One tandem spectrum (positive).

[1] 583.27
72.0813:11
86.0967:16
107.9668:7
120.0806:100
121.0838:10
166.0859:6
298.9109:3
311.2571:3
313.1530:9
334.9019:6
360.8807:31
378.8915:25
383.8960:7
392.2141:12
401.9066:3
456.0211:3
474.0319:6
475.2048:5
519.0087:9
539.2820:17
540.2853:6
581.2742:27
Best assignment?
By mass alone: 120.0806 C8H10N+, 86.0967 C5H12N+, 72.0813 C4H10N+. Often a marker: 120.0806 (phenylalanine immonium), 86.0967 (leucine or isoleucine immonium); isomers are possible. Retention 809 s.

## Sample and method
Species: Nostoc punctiforme
Mass spectrometer: Q Exactive
Preparation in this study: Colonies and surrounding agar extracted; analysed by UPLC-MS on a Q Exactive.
Sample metadata: extract: agar surrounding colonies; strain: ATCC 29133 (PCC 73102); genotype: pks2 knockout
Title: Nostoc punctiforme ATCC 29133
